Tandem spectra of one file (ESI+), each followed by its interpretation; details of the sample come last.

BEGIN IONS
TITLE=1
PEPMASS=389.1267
110.0717 100 C5H8N3+ histidine immonium
170.0966 23
389.1286 23 C18H21N4O4S+ (precursor)
343.1227 20 C17H19N4O2S+ (loss of CH2O2)
171.1044 13
174.0916 11 C11H12NO+
83.0610 7 C4H7N2+ (piece *Cc1cnc[nH]1)
261.0693 7 C13H13N2O2S+ (loss of C5H8N2O2)
172.1121 6 C12H14N+ (piece *c1cccc2c(N(C)C)cccc12)
111.0751 6
82.0531 5
234.0588 4
186.0915 3
252.0699 3
202.0852 2
344.1267 2
156.0775 2
93.0455 2
146.0970 1
235.0647 1
186.1155 1
END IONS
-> Likely CN(C)c1cccc2c(S(=O)(=O)NC(Cc3cnc[nH]3)C(=O)O)cccc12 (C18H20N4O4S, [M+H]+). Class: Naphthalenes. It comes off at 493 s.
Possible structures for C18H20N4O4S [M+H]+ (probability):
- CN(C)c1cccc2c(S(=O)(=O)NC(Cc3cnc[nH]3)C(=O)O)cccc12 0.72
- none of these 0.28

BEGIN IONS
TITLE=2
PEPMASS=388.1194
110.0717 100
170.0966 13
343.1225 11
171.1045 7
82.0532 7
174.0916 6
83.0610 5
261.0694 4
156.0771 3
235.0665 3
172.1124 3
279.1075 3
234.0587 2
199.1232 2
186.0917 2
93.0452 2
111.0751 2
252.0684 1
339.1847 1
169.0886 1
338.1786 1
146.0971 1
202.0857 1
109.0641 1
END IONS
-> Small ions: 174.0916 C11H12NO+, 110.0717 C5H8N3+. Tentative formulas, best first: C17H24Cl2N3O3+ 0.10. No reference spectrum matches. It comes off at 492 s.

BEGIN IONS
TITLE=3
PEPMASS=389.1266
110.0717 100 C5H8N3+ histidine immonium
170.0965 26
389.1281 22 C18H21N4O4S+ (precursor)
343.1226 20
171.1043 12
174.0916 12 C11H12NO+
261.0690 8
83.0610 7 C4H7N2+ (piece *Cc1cnc[nH]1)
111.0752 7
172.1123 6 C12H14N+ (piece *c1cccc2c(N(C)C)cccc12)
234.0585 5 C12H12NO2S+ (piece *S(=O)(=O)c1cccc2c(N(C)C)cccc12)
82.0532 4
344.1259 4
252.0692 3
202.0870 3
156.0765 2
186.0911 2
146.0966 2
93.0452 1
279.1079 1
218.0239 1
END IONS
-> Likely CN(C)c1cccc2c(S(=O)(=O)NC(Cc3cnc[nH]3)C(=O)O)cccc12 (C18H20N4O4S, [M+H]+). It comes off at 493 s.
Possible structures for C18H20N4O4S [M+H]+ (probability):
- CN(C)c1cccc2c(S(=O)(=O)NC(Cc3cnc[nH]3)C(=O)O)cccc12 0.72
- none of these 0.28

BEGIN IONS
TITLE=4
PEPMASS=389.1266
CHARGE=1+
110.0717 100 C5H8N3+ histidine immonium
170.0965 30
343.1224 14
174.0915 14 C11H12NO+
171.1044 13
261.0696 9 C13H13N2O2S+ (loss of C5H8N2O2)
389.1282 9 C18H21N4O4S+ (precursor)
83.0610 9 C4H7N2+ (piece *Cc1cnc[nH]1)
111.0752 6
234.0588 6 C12H12NO2S+ (piece *S(=O)(=O)c1cccc2c(N(C)C)cccc12)
186.0912 4
82.0532 4
172.1114 4
202.0863 3
93.0450 3
146.0960 3
252.0694 2
308.0866 2
344.1255 2
156.0771 2
END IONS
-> Likely CN(C)c1cccc2c(S(=O)(=O)NC(Cc3cnc[nH]3)C(=O)O)cccc12 (C18H20N4O4S, [M+H]+). It comes off at 492 s.
Possible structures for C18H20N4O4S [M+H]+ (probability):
- CN(C)c1cccc2c(S(=O)(=O)NC(Cc3cnc[nH]3)C(=O)O)cccc12 0.72
- none of these 0.28

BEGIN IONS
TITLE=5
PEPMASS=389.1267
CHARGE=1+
110.0717 100 C5H8N3+ histidine immonium
170.0966 32
343.1227 16
171.1044 14
174.0916 13 C11H12NO+
389.1286 10 C18H21N4O4S+ (precursor)
261.0693 9 C13H13N2O2S+ (loss of C5H8N2O2)
83.0610 8 C4H7N2+ (piece *Cc1cnc[nH]1)
111.0753 6
172.1117 5
186.0912 4 C12H12NO+
234.0583 4
82.0532 4
202.0862 4
344.1267 2
252.0696 2
93.0452 2
146.0966 2
175.0954 2
END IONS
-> Likely CN(C)c1cccc2c(S(=O)(=O)NC(Cc3cnc[nH]3)C(=O)O)cccc12 (C18H20N4O4S, [M+H]+). It comes off at 494 s.
Possible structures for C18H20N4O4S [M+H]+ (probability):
- CN(C)c1cccc2c(S(=O)(=O)NC(Cc3cnc[nH]3)C(=O)O)cccc12 0.72
- none of these 0.28

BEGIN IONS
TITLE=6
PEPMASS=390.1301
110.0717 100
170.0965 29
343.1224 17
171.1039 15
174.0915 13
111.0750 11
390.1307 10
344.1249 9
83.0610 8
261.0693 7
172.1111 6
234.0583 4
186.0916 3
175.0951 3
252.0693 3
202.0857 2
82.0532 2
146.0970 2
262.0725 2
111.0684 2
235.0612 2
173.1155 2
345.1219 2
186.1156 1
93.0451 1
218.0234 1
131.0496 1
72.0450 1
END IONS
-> Ion formula probably C18H21N4O4S+. What was isolated is the M+1 isotope of that ion. It comes off at 493 s.

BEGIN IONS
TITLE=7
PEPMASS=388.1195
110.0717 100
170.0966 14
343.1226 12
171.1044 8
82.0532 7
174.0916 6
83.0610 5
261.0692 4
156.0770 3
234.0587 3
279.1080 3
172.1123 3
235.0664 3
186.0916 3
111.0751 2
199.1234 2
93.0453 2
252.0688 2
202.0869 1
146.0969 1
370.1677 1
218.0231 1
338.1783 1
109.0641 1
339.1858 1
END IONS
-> Small ions: 110.0717 C5H8N3+, 83.0610 C4H7N2+. No confident formula. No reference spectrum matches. It comes off at 493 s.

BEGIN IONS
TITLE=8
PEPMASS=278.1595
115.0758 100 C6H11O2+ (loss of C6H13NO4)
97.0654 74 C6H9O+ (loss of C6H15NO5)
109.0642 34
125.0601 31 C7H9O2+ (loss of C5H15NO4)
82.0532 27
149.0235 17 C8H5O3+ (loss of C4H19NO3)
101.0601 12 C5H9O2+ (loss of C7H15NO4)
69.0706 12 C5H9+
110.0718 11
160.1126 11 C11H14N+ (loss of CH10O6)
165.0911 9 C10H13O2+ (loss of C2H11NO4)
123.0809 9 C8H11O+ (loss of C4H13NO5)
169.0864 9 C9H13O3+ (loss of C3H11NO3)
256.1055 8
113.0601 7 C6H9O2+ (loss of C6H15NO4)
116.0792 6
257.0828 6
111.0443 6 C6H7O2+ (loss of C6H17NO4)
143.0707 6 C7H11O3+ (loss of C5H13NO3)
146.0967 5
117.0549 4 C5H9O3+ (loss of C7H15NO3)
256.0755 4
57.0343 4 C3H5O+
59.0498 4
55.0550 4
98.0686 4
135.0443 4
155.1071 3
127.0756 3
207.1378 3
158.0971 2
183.1021 2
156.0769 2
234.0795 2
57.0707 2
197.1173 2
END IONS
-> Likely formula C12H20O6 ([M+NH4]+, ion C12H24NO6+). This scan alone may not settle the call. It comes off at 494 s.

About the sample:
Source given for the study: environmental samples
Material: fracking fluid
Method: amino acid targeted analysis
Title: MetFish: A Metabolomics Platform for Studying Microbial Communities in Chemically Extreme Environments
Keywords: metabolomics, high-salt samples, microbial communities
